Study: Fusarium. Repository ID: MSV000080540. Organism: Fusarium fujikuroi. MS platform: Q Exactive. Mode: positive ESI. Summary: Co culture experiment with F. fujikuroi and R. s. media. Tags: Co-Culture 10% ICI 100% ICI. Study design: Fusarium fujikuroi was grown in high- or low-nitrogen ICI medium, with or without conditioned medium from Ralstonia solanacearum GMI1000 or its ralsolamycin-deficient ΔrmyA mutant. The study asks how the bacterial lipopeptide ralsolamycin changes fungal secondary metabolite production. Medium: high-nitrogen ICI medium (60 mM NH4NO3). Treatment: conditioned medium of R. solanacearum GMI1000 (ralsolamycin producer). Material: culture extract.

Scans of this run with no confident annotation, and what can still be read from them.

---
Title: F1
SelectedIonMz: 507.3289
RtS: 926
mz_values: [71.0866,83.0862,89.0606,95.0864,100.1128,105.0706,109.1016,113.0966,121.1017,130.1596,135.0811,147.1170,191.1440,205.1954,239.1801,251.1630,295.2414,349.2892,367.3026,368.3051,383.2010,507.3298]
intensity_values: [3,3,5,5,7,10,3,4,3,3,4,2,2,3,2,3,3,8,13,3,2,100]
Ion formula probably C27H48NaO7+. Another ion of the same compound would help confirm this. Confidence 0.61.
Annotated peaks: 71.0866 C5H11+ | 83.0862 C6H11+ | 95.0864 C7H11+ | 105.0706 C8H9+ | 109.1016 C8H13+ | 113.0966 C7H13O+ | 121.1017 C9H13+ | 135.0811 C9H11O+ | 147.1170 C11H15+ | 191.1440 C13H19O+ | 205.1954 C15H25+ | 239.1801 C18H23+ | 251.1630 C13H24NaO3+ | 507.3298 precursor

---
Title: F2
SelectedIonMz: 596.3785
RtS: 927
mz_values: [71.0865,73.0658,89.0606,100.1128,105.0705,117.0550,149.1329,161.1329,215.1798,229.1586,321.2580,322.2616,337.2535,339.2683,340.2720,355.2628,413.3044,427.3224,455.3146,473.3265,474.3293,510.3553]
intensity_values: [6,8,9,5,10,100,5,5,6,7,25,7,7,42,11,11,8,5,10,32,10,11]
By mass alone: 117.0550 C5H9O3+, 105.0705 C8H9+, 89.0606 C4H9O2+, 73.0658 C4H9O+.

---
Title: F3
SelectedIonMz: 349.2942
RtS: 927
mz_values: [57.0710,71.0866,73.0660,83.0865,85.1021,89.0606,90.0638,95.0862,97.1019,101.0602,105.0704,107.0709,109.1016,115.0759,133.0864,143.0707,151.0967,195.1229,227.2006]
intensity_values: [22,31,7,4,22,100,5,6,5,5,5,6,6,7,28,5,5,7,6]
[M+H]+ of C19H40O5; a weak lead is 2-[2-[2-(2-undecoxyethoxy)ethoxy]ethoxy]ethanol, CCCCCCCCCCCOCCOCCOCCOCCO or something close to it. Class: Organooxygen compounds. Confidence 0.70.
Structure candidates for C19H40O5 [M+H]+, most likely first: 2-[2-[2-(2-undecoxyethoxy)ethoxy]ethoxy]ethanol, CCCCCCCCCCCOCCOCCOCCOCCO: 70% | other: 30%
Annotated peaks: 57.0710 C4H9+ | 71.0866 C5H11+ | 73.0660 C4H9O+ | 83.0865 C6H11+ | 85.1021 C6H13+ | 95.0862 C7H11+ | 97.1019 C7H13+ | 101.0602 C5H9O2+ | 105.0704 C8H9+ | 107.0709 C4H11O3+ | 109.1016 C8H13+ | 115.0759 C6H11O2+ | 151.0967 C6H15O4+ | 195.1229 C8H19O5+

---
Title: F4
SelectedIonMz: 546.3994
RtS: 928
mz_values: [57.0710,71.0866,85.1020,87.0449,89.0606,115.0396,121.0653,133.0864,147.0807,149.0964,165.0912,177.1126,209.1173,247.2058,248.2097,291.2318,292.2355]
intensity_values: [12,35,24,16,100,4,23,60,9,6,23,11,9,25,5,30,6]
[M+NH4]+ of C29H52O8; a weak lead is CCCCCCCCCc1ccc(OCCOCCOCCOCCOCCOCCOCCO)cc1 or something close to it. Class: Benzene and substituted derivatives. Confidence 0.52.
Structure candidates for C29H52O8 [M+NH4]+, most likely first: CCCCCCCCCc1ccc(OCCOCCOCCOCCOCCOCCOCCO)cc1: 22% | CCCCCCC(C)(C)c1ccc(OCCOCCOCCOCCOCCOCCOCCO)cc1: 18% | other: 60%
Annotated peaks: 57.0710 C4H9+ | 71.0866 C5H11+ | 85.1020 C6H13+ | 87.0449 C4H7O2+ | 115.0396 C5H7O3+ | 121.0653 C8H9O+ | 147.0807 C10H11O+ | 149.0964 C10H13O+ | 165.0912 C10H13O2+ | 209.1173 C12H17O3+ | 247.2058 C17H27O+ | 291.2318 C19H31O2+

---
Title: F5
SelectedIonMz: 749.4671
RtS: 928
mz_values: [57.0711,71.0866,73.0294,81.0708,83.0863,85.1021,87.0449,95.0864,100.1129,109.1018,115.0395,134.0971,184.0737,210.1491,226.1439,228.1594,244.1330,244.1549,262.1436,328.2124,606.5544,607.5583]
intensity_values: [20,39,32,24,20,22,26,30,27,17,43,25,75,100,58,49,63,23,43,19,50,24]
By mass alone: 134.0971 C9H12N+, 115.0395 C5H7O3+, 109.1018 C8H13+, 100.1129 C6H14N+, 95.0864 C7H11+, 87.0449 C4H7O2+, 85.1021 C6H13+, 83.0863 C6H11+, 81.0708 C6H9+.

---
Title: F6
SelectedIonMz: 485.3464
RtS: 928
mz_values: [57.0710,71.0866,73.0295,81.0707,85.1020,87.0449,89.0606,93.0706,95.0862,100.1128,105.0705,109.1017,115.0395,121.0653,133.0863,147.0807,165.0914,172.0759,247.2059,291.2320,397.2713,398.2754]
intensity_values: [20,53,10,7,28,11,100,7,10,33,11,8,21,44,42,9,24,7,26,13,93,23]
[M+H]+ of C27H48O7; a weak lead is CCCCCCCCCc1ccc(OCCOCCOCCOCCOCCOCCO)cc1 or something close to it. Confidence 0.52.
Structure candidates for C27H48O7 [M+H]+, most likely first: CCCCCCCCCc1ccc(OCCOCCOCCOCCOCCOCCO)cc1: 37% | CCCCCCCCCc1ccccc1OCCOCCOCCOCCOCCOCCO: 5% | CCCCCCC(C)(C)c1ccc(OCCOCCOCCOCCOCCOCCO)cc1: 4% | other: 54%
Annotated peaks: 57.0710 C4H9+ | 71.0866 C5H11+ | 73.0295 C3H5O2+ | 81.0707 C6H9+ | 85.1020 C6H13+ | 87.0449 C4H7O2+ | 93.0706 C7H9+ | 95.0862 C7H11+ | 105.0705 C8H9+ | 109.1017 C8H13+ | 115.0395 C5H7O3+ | 121.0653 C8H9O+ | 147.0807 C10H11O+ | 165.0914 C10H13O2+ | 247.2059 C17H27O+ | 291.2320 C19H31O2+

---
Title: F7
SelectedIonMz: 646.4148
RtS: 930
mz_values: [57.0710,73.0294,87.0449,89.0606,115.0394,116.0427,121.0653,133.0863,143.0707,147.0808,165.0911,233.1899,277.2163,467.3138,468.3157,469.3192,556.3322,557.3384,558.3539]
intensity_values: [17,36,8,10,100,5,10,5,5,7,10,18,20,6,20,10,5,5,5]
By mass alone: 133.0863 C6H13O3+, 121.0653 C8H9O+, 115.0394 C5H7O3+, 89.0606 C4H9O2+, 87.0449 C4H7O2+.

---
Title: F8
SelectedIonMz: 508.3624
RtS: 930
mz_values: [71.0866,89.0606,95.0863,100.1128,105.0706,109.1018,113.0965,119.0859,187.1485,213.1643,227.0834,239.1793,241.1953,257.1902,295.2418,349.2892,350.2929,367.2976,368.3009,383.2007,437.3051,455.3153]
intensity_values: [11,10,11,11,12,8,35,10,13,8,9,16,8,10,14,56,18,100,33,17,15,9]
Ion formula probably C29H50NO6+.

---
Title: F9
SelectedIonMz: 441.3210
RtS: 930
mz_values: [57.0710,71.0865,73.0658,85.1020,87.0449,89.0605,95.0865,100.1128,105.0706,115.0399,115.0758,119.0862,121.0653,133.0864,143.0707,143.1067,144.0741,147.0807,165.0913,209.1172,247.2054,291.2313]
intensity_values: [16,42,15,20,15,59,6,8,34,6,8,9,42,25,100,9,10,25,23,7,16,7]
[M+H]+ of C25H44O6; a weak lead is CCCCCCCCCc1ccc(OCCOCCOCCOCCOCCO)cc1 or something close to it. Class: Phenol ethers. Confidence 0.52.
Structure candidates for C25H44O6 [M+H]+, most likely first: CCCCCCCCCc1ccc(OCCOCCOCCOCCOCCO)cc1: 41% | other: 59%
Annotated peaks: 57.0710 C4H9+ | 71.0865 C5H11+ | 73.0658 C4H9O+ | 85.1020 C6H13+ | 87.0449 C4H7O2+ | 95.0865 C7H11+ | 105.0706 C8H9+ | 115.0399 C5H7O3+ | 115.0758 C6H11O2+ | 119.0862 C9H11+ | 121.0653 C8H9O+ | 143.1067 C8H15O2+ | 147.0807 C10H11O+ | 165.0913 C10H13O2+ | 209.1172 C12H17O3+

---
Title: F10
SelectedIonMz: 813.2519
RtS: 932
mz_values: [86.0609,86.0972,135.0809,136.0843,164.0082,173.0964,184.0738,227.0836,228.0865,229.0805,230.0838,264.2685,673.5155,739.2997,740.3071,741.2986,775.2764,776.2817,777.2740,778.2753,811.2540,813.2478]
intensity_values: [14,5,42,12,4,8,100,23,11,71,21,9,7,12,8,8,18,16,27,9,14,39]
By mass alone: 135.0809 C9H11O+, 86.0972 C5H12N+, 86.0609 C4H8NO+.

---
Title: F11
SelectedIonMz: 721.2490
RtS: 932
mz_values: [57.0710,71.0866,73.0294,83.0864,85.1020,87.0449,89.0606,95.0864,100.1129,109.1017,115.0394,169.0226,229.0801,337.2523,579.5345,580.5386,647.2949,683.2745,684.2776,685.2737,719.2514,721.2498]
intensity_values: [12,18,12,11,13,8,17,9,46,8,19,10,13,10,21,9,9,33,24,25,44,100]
Mass differences fit HCl to 685.2737. By mass alone: 115.0394 C5H7O3+, 109.1017 C8H13+, 100.1129 C6H14N+, 95.0864 C7H11+, 89.0606 C4H9O2+, 87.0449 C4H7O2+, 85.1020 C6H13+, 83.0864 C6H11+. Commonly read as 89.0606 (polyethylene glycol unit), though other structures fit.

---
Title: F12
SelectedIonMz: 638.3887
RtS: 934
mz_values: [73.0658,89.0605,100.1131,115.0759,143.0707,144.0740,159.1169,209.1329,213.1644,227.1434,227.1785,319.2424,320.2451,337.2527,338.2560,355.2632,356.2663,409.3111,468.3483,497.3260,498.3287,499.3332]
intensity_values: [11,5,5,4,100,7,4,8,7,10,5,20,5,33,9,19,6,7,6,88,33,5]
Ion formula probably C34H56NO10+. Another ion of the same compound would help confirm this. Confidence 0.54.
Annotated peaks: 73.0658 C4H9O+ | 115.0759 C6H11O2+ | 159.1169 C12H15+ | 209.1329 C16H17+ | 213.1644 C16H21+ | 227.1434 C16H19O+ | 319.2424 C24H31+ | 337.2527 C24H33O+ | 355.2632 C24H35O2+ | 409.3111 C28H41O2+ | 468.3483 C30H46NO3+ | 497.3260 C31H45O5+

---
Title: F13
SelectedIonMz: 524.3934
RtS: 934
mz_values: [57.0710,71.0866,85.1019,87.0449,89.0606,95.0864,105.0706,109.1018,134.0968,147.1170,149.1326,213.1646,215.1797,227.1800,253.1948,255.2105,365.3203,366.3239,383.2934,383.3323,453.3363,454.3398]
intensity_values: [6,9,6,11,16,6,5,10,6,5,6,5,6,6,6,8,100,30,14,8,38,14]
Ion C30H54NO6+, likely [M+NH4]+ of C30H50O6; structure open. Confidence 0.77.
Annotated peaks: 57.0710 C4H9+ | 71.0866 C5H11+ | 85.1019 C6H13+ | 87.0449 C4H7O2+ | 95.0864 C7H11+ | 105.0706 C8H9+ | 109.1018 C8H13+ | 147.1170 C11H15+ | 149.1326 C11H17+ | 213.1646 C16H21+ | 215.1797 C16H23+ | 227.1800 C17H23+ | 365.3203 C27H41+ | 383.3323 C27H43O+ | 453.3363 C30H45O3+

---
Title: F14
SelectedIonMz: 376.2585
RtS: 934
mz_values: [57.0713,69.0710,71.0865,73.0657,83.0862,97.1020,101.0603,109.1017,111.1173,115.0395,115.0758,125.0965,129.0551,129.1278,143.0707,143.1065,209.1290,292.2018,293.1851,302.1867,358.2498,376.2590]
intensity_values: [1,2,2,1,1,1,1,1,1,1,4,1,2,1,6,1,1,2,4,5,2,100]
Ion C21H34N3O3+, likely [M+H]+ of C21H33N3O3; structure open. Confidence 0.83.
Structure candidates for C21H33N3O3 [M+H]+, most likely first: CC(C)(C)C(=O)Nc1cc(NC(=O)C(C)(C)C)cc(NC(=O)C(C)(C)C)c1: 21% | N-[3,5-bis(2-methylbutanoylamino)phenyl]-2-methylbutanamide, CCC(C)C(=O)Nc1cc(NC(=O)C(C)CC)cc(NC(=O)C(C)CC)c1: 4% | CC(C)CC(=O)Nc1cc(NC(=O)C(C)(C)C)cc(NC(=O)C(C)(C)C)c1: 3% | other: 72%
Annotated peaks: 69.0710 C5H9+ | 71.0865 C5H11+ | 73.0657 C4H9O+ | 83.0862 C6H11+ | 97.1020 C7H13+ | 101.0603 C5H9O2+ | 109.1017 C8H13+ | 111.1173 C8H15+ | 115.0395 C5H7O3+ | 115.0758 C6H11O2+ | 125.0965 C8H13O+ | 129.0551 C6H9O3+ | 129.1278 C8H17O+ | 143.1065 C8H15O2+ | 209.1290 C11H17N2O2+ | 292.2018 C16H26N3O2+ | 302.1867 C17H24N3O2+ | 358.2498 C21H32N3O2+ | 376.2590 precursor

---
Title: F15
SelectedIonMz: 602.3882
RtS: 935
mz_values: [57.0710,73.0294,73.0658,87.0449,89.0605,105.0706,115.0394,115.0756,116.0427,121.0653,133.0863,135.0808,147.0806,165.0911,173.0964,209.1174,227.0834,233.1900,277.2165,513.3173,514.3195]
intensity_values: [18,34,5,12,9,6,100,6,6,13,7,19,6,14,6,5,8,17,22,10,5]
By mass alone: 135.0808 C9H11O+, 133.0863 C6H13O3+, 121.0653 C8H9O+, 115.0756 C6H11O2+, 115.0394 C5H7O3+, 105.0706 C8H9+, 89.0605 C4H9O2+, 87.0449 C4H7O2+.

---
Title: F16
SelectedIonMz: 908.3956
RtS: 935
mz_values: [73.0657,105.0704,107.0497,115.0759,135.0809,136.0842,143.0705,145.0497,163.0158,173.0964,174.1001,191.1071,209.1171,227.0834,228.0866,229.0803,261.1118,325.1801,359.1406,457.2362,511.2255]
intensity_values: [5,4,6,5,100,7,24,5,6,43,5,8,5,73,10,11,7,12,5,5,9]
By mass alone: 135.0809 C9H11O+, 115.0759 C6H11O2+, 107.0497 C7H7O+, 73.0657 C4H9O+.

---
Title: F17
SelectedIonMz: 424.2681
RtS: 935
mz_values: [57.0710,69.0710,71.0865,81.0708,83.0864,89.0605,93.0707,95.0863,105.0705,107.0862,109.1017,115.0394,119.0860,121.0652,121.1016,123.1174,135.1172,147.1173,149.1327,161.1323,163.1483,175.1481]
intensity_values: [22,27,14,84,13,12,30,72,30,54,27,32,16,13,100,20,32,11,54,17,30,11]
Ion formula probably C23H38NO6+. Confidence 0.79.
Annotated peaks: 57.0710 C4H9+ | 69.0710 C5H9+ | 71.0865 C5H11+ | 81.0708 C6H9+ | 83.0864 C6H11+ | 93.0707 C7H9+ | 95.0863 C7H11+ | 105.0705 C8H9+ | 107.0862 C8H11+ | 109.1017 C8H13+ | 115.0394 C5H7O3+ | 119.0860 C9H11+ | 121.0652 C8H9O+ | 121.1016 C9H13+ | 123.1174 C9H15+ | 135.1172 C10H15+ | 147.1173 C11H15+ | 149.1327 C11H17+ | 161.1323 C12H17+ | 163.1483 C12H19+ | 175.1481 C13H19+

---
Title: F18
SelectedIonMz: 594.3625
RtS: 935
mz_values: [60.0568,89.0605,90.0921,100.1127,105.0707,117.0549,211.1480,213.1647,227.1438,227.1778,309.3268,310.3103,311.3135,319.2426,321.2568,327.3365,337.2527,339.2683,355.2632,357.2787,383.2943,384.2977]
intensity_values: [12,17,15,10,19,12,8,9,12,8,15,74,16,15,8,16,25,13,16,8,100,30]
By mass alone: 117.0549 C5H9O3+, 105.0707 C8H9+, 100.1127 C6H14N+, 90.0921 C4H12NO+, 89.0605 C4H9O2+. Commonly read as 89.0605 (polyethylene glycol unit), though other structures fit.

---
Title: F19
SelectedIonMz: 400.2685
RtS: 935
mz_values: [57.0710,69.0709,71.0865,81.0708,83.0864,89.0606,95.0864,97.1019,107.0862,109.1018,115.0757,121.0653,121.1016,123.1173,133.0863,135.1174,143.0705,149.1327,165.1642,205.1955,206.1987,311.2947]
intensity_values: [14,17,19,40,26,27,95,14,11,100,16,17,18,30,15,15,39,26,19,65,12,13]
Ion C21H38NO6+, likely [M+NH4]+ of C21H34O6; structure open. Confidence 0.88.
Annotated peaks: 57.0710 C4H9+ | 69.0709 C5H9+ | 71.0865 C5H11+ | 81.0708 C6H9+ | 83.0864 C6H11+ | 95.0864 C7H11+ | 97.1019 C7H13+ | 107.0862 C8H11+ | 109.1018 C8H13+ | 115.0757 C6H11O2+ | 121.0653 C8H9O+ | 121.1016 C9H13+ | 123.1173 C9H15+ | 135.1174 C10H15+ | 149.1327 C11H17+ | 165.1642 C12H21+ | 205.1955 C15H25+

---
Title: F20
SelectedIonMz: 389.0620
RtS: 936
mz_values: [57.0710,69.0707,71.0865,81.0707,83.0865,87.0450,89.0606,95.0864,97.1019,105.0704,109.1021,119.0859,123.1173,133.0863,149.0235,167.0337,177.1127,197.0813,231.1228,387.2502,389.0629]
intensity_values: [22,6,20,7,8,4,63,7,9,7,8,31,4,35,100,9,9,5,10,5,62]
By mass alone: 133.0863 C6H13O3+, 119.0859 C9H11+, 109.1021 C8H13+, 105.0704 C8H9+, 97.1019 C7H13+, 95.0864 C7H11+, 89.0606 C4H9O2+, 83.0865 C6H11+, 81.0707 C6H9+, 69.0707 C5H9+. Commonly read as 133.0863 (polyethylene glycol unit), 89.0606 (polyethylene glycol unit), though other structures fit. Formula candidates: C18H17N2O4S2+, score 0.41; C15H18O10P+, score 0.11.

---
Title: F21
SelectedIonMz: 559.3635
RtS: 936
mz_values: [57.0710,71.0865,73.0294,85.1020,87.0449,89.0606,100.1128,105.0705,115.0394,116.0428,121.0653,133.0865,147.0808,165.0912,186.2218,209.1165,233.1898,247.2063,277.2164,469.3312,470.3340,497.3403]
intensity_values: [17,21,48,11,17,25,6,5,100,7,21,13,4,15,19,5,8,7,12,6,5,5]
Ion formula probably C33H51O7+. Confidence 0.63.
Annotated peaks: 57.0710 C4H9+ | 71.0865 C5H11+ | 73.0294 C3H5O2+ | 85.1020 C6H13+ | 87.0449 C4H7O2+ | 105.0705 C8H9+ | 115.0394 C5H7O3+ | 121.0653 C8H9O+ | 147.0808 C10H11O+ | 165.0912 C10H13O2+ | 233.1898 C16H25O+ | 247.2063 C17H27O+ | 277.2164 C18H29O2+ | 469.3312 C30H45O4+

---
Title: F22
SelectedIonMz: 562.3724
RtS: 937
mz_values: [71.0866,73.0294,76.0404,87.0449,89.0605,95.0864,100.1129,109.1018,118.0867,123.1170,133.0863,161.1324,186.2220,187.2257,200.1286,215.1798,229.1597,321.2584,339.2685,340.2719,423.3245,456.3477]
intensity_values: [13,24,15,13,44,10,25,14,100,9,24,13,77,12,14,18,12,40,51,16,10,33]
Ion formula probably C32H52NO7+. Another ion of the same compound would help confirm this. Confidence 0.80.
Annotated peaks: 71.0866 C5H11+ | 73.0294 C3H5O2+ | 76.0404 C2H6NO2+ | 87.0449 C4H7O2+ | 95.0864 C7H11+ | 100.1129 C6H14N+ | 109.1018 C8H13+ | 118.0867 C5H12NO2+ | 123.1170 C9H15+ | 161.1324 C12H17+ | 186.2220 C12H28N+ | 200.1286 C10H18NO3+ | 215.1798 C16H23+ | 229.1597 C16H21O+ | 321.2584 C24H33+ | 339.2685 C24H35O+ | 456.3477 C29H46NO3+
